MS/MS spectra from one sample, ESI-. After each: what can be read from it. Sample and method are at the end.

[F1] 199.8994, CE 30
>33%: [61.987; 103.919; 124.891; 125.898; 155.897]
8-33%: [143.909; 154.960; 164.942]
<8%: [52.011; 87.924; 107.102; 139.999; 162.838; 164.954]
Likely inorganic or metal-containing ion. The spectrum may be mixed. tR 1037 s.

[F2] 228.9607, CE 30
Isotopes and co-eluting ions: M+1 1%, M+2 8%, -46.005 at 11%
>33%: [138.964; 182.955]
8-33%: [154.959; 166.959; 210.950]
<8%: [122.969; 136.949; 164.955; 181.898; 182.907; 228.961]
Likely inorganic or metal-containing ion. tR 1050 s.

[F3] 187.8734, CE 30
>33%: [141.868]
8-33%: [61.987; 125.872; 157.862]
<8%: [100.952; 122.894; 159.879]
Likely inorganic or metal-containing ion. The spectrum may be mixed. tR 1033 s.

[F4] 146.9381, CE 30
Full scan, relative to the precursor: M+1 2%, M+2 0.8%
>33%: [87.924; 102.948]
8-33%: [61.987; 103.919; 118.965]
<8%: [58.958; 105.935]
Likely inorganic or metal-containing ion. tR 1050 s.

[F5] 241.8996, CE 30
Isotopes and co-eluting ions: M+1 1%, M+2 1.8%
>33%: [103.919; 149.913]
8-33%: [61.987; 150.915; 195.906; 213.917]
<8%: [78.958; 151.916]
Likely inorganic or metal-containing ion. tR 1038 s.

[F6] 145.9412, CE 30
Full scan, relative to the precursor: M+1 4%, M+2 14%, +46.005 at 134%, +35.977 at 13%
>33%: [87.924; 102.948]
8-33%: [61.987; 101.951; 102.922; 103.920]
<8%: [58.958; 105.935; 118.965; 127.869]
Likely inorganic or metal-containing ion. tR 1040 s.

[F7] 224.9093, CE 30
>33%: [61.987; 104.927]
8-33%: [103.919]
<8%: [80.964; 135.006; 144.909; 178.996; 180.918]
Likely inorganic or metal-containing ion. tR 1059 s.

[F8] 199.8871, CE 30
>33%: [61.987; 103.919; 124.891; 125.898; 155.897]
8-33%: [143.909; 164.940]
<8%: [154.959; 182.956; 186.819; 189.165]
Likely inorganic or metal-containing ion. The spectrum may be mixed. tR 1053 s.

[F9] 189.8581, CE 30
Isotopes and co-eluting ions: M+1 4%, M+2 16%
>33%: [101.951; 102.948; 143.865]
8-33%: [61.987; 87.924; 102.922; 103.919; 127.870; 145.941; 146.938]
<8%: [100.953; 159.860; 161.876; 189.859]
Likely inorganic or metal-containing ion. tR 1034 s.

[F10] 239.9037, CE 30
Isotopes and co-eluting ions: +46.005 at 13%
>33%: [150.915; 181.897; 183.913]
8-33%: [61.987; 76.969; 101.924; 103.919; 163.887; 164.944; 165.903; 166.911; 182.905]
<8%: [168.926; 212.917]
Likely inorganic or metal-containing ion. tR 1041 s.

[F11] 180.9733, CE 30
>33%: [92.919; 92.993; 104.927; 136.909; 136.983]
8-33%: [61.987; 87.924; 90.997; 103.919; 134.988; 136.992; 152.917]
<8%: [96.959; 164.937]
Likely inorganic or metal-containing ion. The spectrum may be mixed. tR 1052 s.

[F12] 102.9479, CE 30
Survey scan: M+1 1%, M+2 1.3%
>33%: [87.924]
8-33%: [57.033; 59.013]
Likely inorganic or metal-containing ion. A better scan would help confirm this. tR 1059 s.

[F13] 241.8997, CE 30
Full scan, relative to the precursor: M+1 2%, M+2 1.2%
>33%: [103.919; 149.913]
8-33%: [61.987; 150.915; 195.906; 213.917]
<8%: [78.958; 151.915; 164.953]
Likely inorganic or metal-containing ion. tR 1060 s.

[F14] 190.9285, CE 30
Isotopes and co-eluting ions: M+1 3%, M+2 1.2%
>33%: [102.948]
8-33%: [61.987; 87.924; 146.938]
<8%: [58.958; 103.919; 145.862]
Likely inorganic or metal-containing ion. tR 1042 s.

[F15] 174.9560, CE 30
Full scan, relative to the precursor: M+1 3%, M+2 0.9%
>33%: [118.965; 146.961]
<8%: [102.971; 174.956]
Likely inorganic or metal-containing ion. tR 1054 s.

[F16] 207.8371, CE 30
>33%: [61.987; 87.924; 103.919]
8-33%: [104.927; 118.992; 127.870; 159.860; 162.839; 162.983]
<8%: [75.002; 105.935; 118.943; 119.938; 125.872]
Likely inorganic or metal-containing ion. The spectrum may be mixed. tR 1060 s.

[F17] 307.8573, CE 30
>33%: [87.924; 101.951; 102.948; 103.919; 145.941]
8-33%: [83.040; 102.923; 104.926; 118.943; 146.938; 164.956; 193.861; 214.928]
Likely inorganic or metal-containing ion. tR 1057 s.

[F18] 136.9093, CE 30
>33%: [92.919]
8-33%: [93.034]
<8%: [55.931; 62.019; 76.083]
Likely inorganic or metal-containing ion. tR 1061 s.

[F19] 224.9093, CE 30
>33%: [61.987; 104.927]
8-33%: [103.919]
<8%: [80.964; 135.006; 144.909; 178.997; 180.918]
Likely inorganic or metal-containing ion. tR 1033 s.

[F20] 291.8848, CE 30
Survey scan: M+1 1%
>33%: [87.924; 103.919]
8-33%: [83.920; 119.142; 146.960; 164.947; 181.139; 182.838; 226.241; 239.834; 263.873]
Likely inorganic or metal-containing ion. tR 1038 s.

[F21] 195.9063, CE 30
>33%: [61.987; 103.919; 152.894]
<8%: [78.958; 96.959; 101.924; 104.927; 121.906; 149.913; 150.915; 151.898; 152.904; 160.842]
Likely inorganic or metal-containing ion. The spectrum may be mixed. tR 1044 s.

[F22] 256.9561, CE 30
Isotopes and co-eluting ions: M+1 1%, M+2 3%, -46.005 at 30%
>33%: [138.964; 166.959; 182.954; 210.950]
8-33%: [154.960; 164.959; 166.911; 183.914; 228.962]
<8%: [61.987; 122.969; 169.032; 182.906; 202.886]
Likely inorganic or metal-containing ion. tR 1059 s.

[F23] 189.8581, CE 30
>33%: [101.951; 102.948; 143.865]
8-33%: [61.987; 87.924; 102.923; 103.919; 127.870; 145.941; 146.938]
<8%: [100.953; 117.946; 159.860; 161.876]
Likely inorganic or metal-containing ion. tR 1058 s.

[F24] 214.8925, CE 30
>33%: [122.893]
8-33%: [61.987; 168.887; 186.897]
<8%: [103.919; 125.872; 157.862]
Likely inorganic or metal-containing ion. The spectrum may be mixed. tR 1040 s.

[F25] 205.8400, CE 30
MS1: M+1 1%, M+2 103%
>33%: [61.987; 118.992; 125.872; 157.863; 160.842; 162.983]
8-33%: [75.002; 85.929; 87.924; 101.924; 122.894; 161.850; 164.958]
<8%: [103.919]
Likely inorganic or metal-containing ion. tR 1055 s.

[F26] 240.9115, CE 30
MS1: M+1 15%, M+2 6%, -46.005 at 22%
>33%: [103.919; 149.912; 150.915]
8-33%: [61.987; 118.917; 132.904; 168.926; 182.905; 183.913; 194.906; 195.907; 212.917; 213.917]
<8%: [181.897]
Likely inorganic or metal-containing ion. tR 1033 s.

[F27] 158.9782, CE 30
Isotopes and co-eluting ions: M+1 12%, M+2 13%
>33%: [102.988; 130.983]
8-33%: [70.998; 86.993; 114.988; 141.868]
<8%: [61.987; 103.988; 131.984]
Precursor loses CO to 130.983, CO2 to 114.988. No formula scored well. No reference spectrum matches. tR 1043 s.

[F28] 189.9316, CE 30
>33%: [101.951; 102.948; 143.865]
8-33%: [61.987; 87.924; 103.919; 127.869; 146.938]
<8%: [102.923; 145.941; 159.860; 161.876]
Likely inorganic or metal-containing ion. The spectrum may be mixed. tR 1054 s.

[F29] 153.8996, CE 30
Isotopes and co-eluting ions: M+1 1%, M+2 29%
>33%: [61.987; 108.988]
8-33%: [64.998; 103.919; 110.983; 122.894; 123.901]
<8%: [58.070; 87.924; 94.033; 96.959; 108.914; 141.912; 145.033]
Likely inorganic or metal-containing ion. tR 1062 s.

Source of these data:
Organism: Homo sapiens
Acquired on: Thermo Q Exactive Orbitrap
Strain: T24 bladder cancer cell line
Method: negative mode, reversed phase
Treatment: normoxia (control)
Material: cultured cells
Time: 24 h
Run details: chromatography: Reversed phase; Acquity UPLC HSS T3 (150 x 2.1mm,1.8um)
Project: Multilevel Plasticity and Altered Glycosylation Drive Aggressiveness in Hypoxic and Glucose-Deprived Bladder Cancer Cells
